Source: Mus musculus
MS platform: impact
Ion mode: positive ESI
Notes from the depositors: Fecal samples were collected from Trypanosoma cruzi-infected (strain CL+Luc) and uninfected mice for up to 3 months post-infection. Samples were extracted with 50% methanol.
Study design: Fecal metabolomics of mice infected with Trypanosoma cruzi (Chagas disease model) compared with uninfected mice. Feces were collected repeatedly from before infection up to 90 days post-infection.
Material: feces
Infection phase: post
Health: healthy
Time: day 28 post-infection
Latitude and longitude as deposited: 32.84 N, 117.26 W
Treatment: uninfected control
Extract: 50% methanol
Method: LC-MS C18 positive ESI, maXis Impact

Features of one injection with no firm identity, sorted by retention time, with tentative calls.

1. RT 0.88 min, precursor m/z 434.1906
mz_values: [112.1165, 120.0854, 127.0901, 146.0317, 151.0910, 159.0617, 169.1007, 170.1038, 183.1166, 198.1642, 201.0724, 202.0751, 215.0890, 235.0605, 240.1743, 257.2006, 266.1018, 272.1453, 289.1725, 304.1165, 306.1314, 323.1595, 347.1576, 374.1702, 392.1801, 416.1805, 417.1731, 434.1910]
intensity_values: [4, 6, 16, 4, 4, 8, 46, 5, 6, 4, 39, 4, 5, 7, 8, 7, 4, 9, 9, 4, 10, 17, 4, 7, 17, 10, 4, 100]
Likely formula C17H31N5O4S2 ([M+H]+, ion C17H32N5O4S2+). Class: Carboxylic acids and derivatives.
Peak assignments: 434.1910 C17H32N5O4S2+ precursor | 416.1805 C17H30N5O3S2+ (H2O lost) | 392.1801 C15H30N5O3S2+ (C2H2O lost) | 374.1702 C15H28N5O2S2+ (C2H4O2 lost) | 323.1595 C12H27N4O2S2+ | 304.1165 C12H22N3O2S2+ | 272.1453 C12H22N3O2S+ | 266.1018 C9H20N3O2S2+ | 215.0890 C14H15S+ | 183.1166 C14H15+ | 151.0910 C5H15N2OS+ | 120.0854 C5H14NS+

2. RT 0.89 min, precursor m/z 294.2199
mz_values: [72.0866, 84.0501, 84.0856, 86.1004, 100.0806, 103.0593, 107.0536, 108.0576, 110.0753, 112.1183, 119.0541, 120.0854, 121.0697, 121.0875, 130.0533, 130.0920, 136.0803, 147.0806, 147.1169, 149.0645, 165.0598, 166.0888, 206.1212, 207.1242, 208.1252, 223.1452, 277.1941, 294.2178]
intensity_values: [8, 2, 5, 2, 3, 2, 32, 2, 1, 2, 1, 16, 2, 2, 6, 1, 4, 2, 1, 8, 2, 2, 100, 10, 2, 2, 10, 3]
Best ion formula, uncertain: C16H28N3O2+. This scan alone may not settle the call. Much of the strong signal is not assigned to this ion.

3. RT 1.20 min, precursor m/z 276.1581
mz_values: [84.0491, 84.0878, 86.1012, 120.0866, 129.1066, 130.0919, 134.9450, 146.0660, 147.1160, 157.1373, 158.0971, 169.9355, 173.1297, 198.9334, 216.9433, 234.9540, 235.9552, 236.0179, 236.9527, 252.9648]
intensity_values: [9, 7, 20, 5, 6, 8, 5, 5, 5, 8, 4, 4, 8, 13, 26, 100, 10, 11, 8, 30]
Best ion formula, uncertain: C11H22N3O5+. The call may need more than this one scan. Much of the strong signal is not assigned to this ion.

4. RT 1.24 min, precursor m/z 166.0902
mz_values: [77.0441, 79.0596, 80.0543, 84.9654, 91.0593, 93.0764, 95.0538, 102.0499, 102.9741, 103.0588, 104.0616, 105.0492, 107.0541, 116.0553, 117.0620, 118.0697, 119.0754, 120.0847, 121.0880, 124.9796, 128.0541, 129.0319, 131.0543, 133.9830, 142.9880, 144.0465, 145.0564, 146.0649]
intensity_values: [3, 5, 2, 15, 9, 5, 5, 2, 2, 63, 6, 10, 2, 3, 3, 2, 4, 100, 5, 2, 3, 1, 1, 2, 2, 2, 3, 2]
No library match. Candidate ion formulas, none certain: C6H16NO2S+ (55% of fragment height). The first would be C6H15NO2S as [M+H]+. Under C6H16NO2S+: fragment formulas: 120.0847 C5H14NS+, 103.0588 C5H11S+, 91.0593 C4H11S+. Losses from the precursor: CH2O2 to 120.0847.

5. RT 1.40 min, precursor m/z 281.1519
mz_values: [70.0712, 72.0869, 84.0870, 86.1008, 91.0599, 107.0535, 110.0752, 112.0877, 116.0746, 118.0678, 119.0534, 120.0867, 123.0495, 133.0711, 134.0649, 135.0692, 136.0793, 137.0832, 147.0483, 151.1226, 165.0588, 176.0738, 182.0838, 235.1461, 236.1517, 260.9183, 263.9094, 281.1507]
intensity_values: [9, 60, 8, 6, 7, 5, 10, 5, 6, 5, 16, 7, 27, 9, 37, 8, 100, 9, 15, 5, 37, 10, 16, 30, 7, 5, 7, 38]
Likely formula C14H20N2O4 ([M+H]+, ion C14H21N2O4+). Much of the strong signal is not assigned to this ion.

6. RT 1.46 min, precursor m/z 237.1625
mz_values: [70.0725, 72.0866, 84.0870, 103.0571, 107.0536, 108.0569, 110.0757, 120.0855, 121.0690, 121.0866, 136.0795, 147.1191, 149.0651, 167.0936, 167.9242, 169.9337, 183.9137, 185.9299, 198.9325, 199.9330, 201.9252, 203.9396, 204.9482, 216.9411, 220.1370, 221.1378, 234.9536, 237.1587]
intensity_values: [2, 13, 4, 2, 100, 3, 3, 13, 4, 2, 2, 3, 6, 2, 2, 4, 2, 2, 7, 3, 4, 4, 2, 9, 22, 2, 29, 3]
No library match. Candidate ion formulas, none certain: C10H25N2O2S+ (43% of fragment height). Losses from the precursor: NH3 to 220.1370.

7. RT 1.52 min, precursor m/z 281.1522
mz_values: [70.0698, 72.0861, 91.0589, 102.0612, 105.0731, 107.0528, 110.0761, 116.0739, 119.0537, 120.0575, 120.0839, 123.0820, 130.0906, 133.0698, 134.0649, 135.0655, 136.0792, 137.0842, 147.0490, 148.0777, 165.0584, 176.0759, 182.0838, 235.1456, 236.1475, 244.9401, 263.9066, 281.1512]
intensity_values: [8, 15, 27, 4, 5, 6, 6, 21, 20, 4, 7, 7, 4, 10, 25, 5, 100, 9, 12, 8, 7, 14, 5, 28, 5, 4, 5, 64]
Likely formula C14H20N2O4 ([M+H]+, ion C14H21N2O4+). Much of the strong signal is not assigned to this ion.

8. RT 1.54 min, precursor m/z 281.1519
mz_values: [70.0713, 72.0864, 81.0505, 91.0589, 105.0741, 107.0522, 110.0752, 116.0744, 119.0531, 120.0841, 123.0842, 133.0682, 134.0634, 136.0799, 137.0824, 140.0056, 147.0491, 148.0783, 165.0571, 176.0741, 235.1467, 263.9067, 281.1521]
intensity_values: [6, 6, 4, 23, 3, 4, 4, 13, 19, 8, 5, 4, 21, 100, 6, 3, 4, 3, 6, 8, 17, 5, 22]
Likely formula C14H20N2O4 ([M+H]+, ion C14H21N2O4+). Much of the strong signal is not assigned to this ion.

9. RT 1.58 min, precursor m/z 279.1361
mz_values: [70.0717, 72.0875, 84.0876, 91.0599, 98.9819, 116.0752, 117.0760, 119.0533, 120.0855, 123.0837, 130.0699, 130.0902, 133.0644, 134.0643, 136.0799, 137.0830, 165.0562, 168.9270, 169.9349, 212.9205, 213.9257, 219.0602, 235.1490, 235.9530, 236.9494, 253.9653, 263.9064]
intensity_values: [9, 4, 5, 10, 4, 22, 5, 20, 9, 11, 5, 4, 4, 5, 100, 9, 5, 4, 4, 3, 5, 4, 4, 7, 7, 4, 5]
Best ion formula, uncertain: C14H19N2O4+. This scan alone may not settle the call. Much of the strong signal is not assigned to this ion.

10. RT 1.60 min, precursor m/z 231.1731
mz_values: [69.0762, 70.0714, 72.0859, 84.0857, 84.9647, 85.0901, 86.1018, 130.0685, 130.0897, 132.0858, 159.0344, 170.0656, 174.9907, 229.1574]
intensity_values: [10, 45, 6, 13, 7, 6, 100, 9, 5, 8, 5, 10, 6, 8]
Best ion formula, uncertain: C11H23N2O3+. The call may need more than this one scan. Much of the strong signal is not assigned to this ion.

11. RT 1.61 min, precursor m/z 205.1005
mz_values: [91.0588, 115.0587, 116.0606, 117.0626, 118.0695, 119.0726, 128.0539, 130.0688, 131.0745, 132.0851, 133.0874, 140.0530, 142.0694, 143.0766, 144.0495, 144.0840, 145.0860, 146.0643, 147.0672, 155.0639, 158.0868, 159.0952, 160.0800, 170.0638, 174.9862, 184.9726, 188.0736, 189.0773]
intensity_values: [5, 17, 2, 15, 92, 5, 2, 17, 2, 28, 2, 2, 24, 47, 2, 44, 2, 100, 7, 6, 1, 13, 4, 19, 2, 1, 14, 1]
Likely formula C11H12N2O2 ([M+H]+, ion C11H13N2O2+). Much of the strong signal is not assigned to this ion.

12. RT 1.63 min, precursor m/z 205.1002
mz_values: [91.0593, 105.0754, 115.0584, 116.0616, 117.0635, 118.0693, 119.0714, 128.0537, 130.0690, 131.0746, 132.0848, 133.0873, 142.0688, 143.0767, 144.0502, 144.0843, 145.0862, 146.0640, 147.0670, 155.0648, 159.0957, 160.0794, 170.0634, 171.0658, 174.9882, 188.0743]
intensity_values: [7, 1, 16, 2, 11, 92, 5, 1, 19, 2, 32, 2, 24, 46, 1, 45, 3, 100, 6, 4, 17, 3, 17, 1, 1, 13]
Likely formula C11H12N2O2 ([M+H]+, ion C11H13N2O2+). Much of the strong signal is not assigned to this ion.

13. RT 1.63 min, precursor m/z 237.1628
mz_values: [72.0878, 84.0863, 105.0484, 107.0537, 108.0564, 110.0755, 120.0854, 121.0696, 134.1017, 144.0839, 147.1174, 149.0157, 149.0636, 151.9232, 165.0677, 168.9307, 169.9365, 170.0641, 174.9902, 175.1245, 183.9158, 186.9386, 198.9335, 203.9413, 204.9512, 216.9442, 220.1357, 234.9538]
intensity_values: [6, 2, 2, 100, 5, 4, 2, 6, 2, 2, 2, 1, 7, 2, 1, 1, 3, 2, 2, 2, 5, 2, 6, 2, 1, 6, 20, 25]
Best ion formula, uncertain: C13H21N2O2+. The call may need more than this one scan. Much of the strong signal is not assigned to this ion.

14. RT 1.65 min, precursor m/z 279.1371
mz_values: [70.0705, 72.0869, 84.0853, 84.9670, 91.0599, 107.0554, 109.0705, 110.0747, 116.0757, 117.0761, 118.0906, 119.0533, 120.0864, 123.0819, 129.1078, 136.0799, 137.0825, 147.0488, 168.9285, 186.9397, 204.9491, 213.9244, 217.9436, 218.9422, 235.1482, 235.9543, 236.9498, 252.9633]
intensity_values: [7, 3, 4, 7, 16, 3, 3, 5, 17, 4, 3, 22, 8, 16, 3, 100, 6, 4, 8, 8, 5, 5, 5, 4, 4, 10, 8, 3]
Best ion formula, uncertain: C14H19N2O4+. This scan alone may not settle the call. Much of the strong signal is not assigned to this ion.

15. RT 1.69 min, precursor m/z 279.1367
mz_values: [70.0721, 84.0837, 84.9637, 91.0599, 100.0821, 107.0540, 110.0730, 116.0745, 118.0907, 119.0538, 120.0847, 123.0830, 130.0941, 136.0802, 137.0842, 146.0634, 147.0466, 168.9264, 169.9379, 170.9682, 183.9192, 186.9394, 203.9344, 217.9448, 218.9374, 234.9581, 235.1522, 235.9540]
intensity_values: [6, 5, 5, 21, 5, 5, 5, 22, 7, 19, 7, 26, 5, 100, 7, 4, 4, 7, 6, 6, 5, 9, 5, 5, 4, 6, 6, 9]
Likely formula C14H18N2O4 ([M+H]+, ion C14H19N2O4+). Much of the strong signal is not assigned to this ion.

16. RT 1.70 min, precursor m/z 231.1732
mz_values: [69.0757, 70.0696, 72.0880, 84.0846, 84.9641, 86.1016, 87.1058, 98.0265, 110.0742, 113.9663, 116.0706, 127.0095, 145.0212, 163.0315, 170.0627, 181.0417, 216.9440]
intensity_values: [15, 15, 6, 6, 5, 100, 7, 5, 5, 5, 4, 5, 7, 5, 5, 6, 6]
Best ion formula, uncertain: C11H23N2O3+. This scan alone may not settle the call. Much of the strong signal is not assigned to this ion.

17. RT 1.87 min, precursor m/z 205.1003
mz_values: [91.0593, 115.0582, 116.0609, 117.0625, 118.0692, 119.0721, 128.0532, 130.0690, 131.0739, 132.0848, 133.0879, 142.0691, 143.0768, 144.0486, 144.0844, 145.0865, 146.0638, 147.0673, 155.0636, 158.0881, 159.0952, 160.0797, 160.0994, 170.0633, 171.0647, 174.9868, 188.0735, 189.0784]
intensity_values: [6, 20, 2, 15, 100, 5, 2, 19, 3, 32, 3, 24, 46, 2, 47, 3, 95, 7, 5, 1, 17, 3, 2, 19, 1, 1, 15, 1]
Likely formula C11H12N2O2 ([M+H]+, ion C11H13N2O2+). Much of the strong signal is not assigned to this ion.

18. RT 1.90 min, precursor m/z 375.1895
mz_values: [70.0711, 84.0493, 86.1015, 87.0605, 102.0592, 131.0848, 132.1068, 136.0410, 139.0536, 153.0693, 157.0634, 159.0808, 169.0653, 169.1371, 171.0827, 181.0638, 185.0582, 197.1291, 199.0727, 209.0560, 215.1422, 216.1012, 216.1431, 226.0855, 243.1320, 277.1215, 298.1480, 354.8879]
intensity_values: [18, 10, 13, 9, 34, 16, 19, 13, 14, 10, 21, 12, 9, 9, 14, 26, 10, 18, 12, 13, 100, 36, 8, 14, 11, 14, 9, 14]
Likely formula C15H26N4O7 ([M+H]+, ion C15H27N4O7+). This scan alone may not settle the call.
Candidates for C15H26N4O7 [M+H]+, with the chance of each: Asn-Glu-Leu, CC(C)CC(NC(=O)C(CCC(=O)O)NC(=O)C(N)CC(N)=O)C(=O)O: 11% | Asn-Glu-Ile, CCC(C)C(NC(=O)C(CCC(=O)O)NC(=O)C(N)CC(N)=O)C(=O)O: 7% | something else: 82%
Peak assignments: 277.1215 C14H17N2O4+ (CH10N2O3 lost) | 243.1320 C6H19N4O6+ | 199.0727 C8H11N2O4+ | 197.1291 C10H17N2O2+ | 185.0582 C7H9N2O4+ | 171.0827 C12H11O+ | 169.0653 C12H9O+ | 159.0808 C11H11O+ | 136.0410 C7H6NO2+

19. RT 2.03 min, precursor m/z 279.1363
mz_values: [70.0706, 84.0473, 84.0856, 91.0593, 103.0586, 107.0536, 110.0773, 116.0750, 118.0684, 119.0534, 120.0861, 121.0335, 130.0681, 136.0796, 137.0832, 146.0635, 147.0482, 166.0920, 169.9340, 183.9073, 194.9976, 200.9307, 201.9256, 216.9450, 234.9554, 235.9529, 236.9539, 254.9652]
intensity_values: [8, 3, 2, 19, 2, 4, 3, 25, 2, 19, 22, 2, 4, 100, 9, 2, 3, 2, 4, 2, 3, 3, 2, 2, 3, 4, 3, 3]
Best ion formula, uncertain: C14H19N2O4+. This scan alone may not settle the call. Much of the strong signal is not assigned to this ion.
